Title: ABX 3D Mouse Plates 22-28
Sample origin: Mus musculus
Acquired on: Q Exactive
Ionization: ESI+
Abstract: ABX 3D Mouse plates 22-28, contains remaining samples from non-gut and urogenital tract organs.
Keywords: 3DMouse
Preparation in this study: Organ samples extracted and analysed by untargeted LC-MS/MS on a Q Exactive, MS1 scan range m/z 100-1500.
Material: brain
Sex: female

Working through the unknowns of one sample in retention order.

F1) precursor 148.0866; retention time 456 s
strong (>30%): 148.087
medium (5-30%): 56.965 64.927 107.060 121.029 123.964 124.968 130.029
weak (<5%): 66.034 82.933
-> Ion formula probably C8H10N3+.

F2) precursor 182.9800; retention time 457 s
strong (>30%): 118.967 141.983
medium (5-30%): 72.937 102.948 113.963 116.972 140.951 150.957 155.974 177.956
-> Likely inorganic or metal-containing ion.

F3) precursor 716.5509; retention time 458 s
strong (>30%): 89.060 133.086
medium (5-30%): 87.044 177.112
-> Ion C36H78NO12+, likely [M+NH4]+ of C36H74O12; structure open. Likely class: Organooxygen compounds.
Peaks:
  m/z 87.044 C4H7O2+
  m/z 89.060 C4H9O2+
  m/z 133.086 C6H13O3+
  m/z 177.112 C8H17O4+
Possible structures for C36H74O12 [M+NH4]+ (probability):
  CCCCCCCCCCCCCCOCCOCCOCCOCCOCCOCCOCCOCCOCCOCCOCCO 0.46
  something else 0.54

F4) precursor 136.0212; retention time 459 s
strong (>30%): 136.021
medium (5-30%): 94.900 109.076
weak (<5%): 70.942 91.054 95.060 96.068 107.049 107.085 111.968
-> Likely inorganic or metal-containing ion. A better scan would help confirm this.

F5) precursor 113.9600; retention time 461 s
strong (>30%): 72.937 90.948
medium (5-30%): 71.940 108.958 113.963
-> Likely inorganic or metal-containing ion.

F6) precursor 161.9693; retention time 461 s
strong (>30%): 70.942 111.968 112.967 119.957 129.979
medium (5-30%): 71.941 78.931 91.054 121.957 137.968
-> Likely inorganic or metal-containing ion.

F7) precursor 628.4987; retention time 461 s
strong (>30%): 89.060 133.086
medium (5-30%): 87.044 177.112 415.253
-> Tentatively CCCCCCCCCCCCCCOCCOCCOCCOCCOCCOCCOCCOCCOCCO or a related isomer (C32H66O10, [M+NH4]+). Likely class: Organooxygen compounds.
Peaks:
  m/z 87.044 C4H7O2+
  m/z 89.060 C4H9O2+
  m/z 133.086 C6H13O3+
  m/z 177.112 C8H17O4+
  m/z 415.253 C18H39O10+
Possible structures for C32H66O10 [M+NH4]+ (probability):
  CCCCCCCCCCCCCCOCCOCCOCCOCCOCCOCCOCCOCCOCCO 0.66
  something else 0.34

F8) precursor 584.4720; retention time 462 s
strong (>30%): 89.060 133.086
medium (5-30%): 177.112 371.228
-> Tentatively CCCCCCCCCCCCCCOCCOCCOCCOCCOCCOCCOCCOCCO or a related isomer (C30H62O9, [M+NH4]+). Likely class: Organooxygen compounds.
Peaks:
  m/z 89.060 C4H9O2+
  m/z 133.086 C6H13O3+
  m/z 177.112 C8H17O4+
  m/z 371.228 C16H35O9+
Possible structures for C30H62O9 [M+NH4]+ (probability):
  CCCCCCCCCCCCCCOCCOCCOCCOCCOCCOCCOCCOCCO 0.60
  something else 0.40

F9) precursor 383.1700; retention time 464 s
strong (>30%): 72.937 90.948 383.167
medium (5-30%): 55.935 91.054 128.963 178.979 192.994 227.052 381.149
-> Likely iron adduct ion: FeC13H33N3O6+.

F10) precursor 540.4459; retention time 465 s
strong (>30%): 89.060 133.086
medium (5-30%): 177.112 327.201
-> Tentatively CCCCCCCCCCCCCCOCCOCCOCCOCCOCCOCCOCCO or a related isomer (C28H58O8, [M+NH4]+). Likely class: Organooxygen compounds.
Peaks:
  m/z 327.201 C14H31O8+
Possible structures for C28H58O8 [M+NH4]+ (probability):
  CCCCCCCCCCCCCCOCCOCCOCCOCCOCCOCCOCCO 0.61
  something else 0.39

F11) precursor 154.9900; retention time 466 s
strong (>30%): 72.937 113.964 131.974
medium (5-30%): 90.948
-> Likely inorganic or metal-containing ion.

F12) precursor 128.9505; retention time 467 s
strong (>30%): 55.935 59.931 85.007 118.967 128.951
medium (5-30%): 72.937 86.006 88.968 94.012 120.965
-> Likely inorganic or metal-containing ion.

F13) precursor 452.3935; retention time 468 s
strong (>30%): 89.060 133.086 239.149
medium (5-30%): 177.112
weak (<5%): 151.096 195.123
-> [M+NH4]+ of C24H50O6; probably CCCCCCCCCCCCCCOCCOCCOCCOCCOCCO or a near isomer. Likely class: Organooxygen compounds.
Peaks:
  m/z 151.096 C6H15O4+
  m/z 195.123 C8H19O5+
  m/z 239.149 C10H23O6+
Possible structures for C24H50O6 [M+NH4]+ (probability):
  CCCCCCCCCCCCCCOCCOCCOCCOCCOCCO 0.75
  something else 0.25

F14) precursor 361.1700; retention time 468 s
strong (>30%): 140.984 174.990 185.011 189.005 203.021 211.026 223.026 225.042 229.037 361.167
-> Likely nickel adduct ion: NiC17H35O2S+.

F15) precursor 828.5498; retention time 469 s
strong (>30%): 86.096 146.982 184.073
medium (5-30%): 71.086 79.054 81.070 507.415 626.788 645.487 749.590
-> Probably PC 38:6, C46H80NO8P, as [M+Na]+.
Peaks:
  m/z 71.086 C5H11+
  m/z 79.054 C6H7+
  m/z 81.070 C6H9+
  m/z 86.096 C5H12N+
  m/z 146.982 C2H5NaO4P+

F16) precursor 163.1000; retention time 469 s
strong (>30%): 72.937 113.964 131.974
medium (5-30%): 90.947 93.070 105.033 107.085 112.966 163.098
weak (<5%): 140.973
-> Small ions: 107.085 C8H11+, 93.070 C7H9+.

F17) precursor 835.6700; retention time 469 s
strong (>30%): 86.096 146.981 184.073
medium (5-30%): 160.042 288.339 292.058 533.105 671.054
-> Ion formula probably C47H93N2NaO6P+.
Peaks:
  m/z 86.096 C5H12N+
  m/z 146.981 C2H5NaO4P+

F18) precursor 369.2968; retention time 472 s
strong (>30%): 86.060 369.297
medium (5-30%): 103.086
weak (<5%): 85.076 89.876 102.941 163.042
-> Composition C20H42NaO4+; not identified further. This ion alone may not settle the call.

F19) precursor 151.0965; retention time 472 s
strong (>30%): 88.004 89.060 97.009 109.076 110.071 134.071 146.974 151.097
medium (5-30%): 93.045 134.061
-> Composition C6H15O4+; not identified further.

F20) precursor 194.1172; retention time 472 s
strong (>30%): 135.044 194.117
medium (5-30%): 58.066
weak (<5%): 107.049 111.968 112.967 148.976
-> [M]+ of C11H16NO2; best candidate, uncertain: (4-carboxyphenyl)methyl-trimethylazanium, C[N+](C)(C)Cc1ccc(C(=O)O)cc1.
Peaks:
  m/z 58.066 C3H8N+
  m/z 107.049 C7H7O+ loss of C4H9NO
  m/z 135.044 C8H7O2+ loss of C3H9N
  m/z 194.117 C11H16NO2+ (precursor)
Possible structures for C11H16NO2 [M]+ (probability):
  (4-carboxyphenyl)methyl-trimethylazanium, C[N+](C)(C)Cc1ccc(C(=O)O)cc1 0.58
  (3-carboxyphenyl)methyl-trimethylazanium, C[N+](C)(C)Cc1cccc(C(=O)O)c1 0.06
  something else 0.36

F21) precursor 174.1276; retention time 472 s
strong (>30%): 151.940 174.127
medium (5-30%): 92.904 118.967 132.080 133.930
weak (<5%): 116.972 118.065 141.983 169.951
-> Composition C12H16N+; not identified further. A better scan would help confirm this.

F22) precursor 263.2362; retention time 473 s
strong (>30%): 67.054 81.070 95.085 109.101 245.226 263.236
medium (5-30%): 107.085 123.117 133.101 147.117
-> Composition C18H31O+; not identified further. Likely class: Fatty Acyls.
Peaks:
  m/z 67.054 C5H7+
  m/z 81.070 C6H9+
  m/z 95.085 C7H11+
  m/z 107.085 C8H11+
  m/z 109.101 C8H13+
  m/z 123.117 C9H15+
  m/z 133.101 C10H13+
  m/z 147.117 C11H15+
  m/z 245.226 C18H29+ loss of H2O
  m/z 263.236 C18H31O+ (precursor)

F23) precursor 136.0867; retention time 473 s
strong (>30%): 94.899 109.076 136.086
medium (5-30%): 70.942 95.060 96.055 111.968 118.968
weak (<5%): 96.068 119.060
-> Ion formula probably C7H10N3+.
Peaks:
  m/z 95.060 C5H7N2+ loss of C2H3N
  m/z 96.055 C4H6N3+ loss of C3H4
  m/z 109.076 C6H9N2+ loss of HCN
  m/z 119.060 C7H7N2+ loss of NH3
  m/z 136.086 C7H10N3+ (precursor)

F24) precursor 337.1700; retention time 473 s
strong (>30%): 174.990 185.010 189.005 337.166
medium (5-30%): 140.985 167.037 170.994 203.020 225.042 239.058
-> Likely nickel adduct ion: NiC15H35O2S+.

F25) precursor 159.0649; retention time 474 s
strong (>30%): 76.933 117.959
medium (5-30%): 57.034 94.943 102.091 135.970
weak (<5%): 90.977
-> Likely inorganic or metal-containing ion.

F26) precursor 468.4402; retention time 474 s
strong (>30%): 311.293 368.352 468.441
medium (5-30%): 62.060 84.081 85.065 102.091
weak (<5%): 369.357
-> [M+H]+ of C29H57NO3; probably CCCCCCCCCCCCCCCCCC(=O)OCCN1C(C)(C)CC(O)CC1(C)C or a near isomer. Likely class: Fatty Acyls.
Peaks:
  m/z 62.060 C2H8NO+
  m/z 84.081 C5H10N+
  m/z 85.065 C5H9O+
  m/z 102.091 C5H12NO+
  m/z 311.293 C20H39O2+
  m/z 368.352 C23H46NO2+
  m/z 468.441 C29H58NO3+ (precursor)
Possible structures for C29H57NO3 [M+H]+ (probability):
  CCCCCCCCCCCCCCCCCC(=O)OCCN1C(C)(C)CC(O)CC1(C)C 0.71
  something else 0.29

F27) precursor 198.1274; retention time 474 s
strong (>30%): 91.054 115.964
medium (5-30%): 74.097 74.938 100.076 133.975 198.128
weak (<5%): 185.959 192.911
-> Composition C14H16N+; not identified further.

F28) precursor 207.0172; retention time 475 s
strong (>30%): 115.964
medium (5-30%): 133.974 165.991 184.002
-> Likely inorganic or metal-containing ion. A better scan would help confirm this.

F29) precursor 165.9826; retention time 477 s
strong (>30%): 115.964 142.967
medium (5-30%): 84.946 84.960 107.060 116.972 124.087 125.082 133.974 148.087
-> Likely inorganic or metal-containing ion.

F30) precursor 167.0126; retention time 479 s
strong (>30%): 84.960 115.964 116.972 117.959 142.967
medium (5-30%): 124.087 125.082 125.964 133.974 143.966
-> Likely inorganic or metal-containing ion.
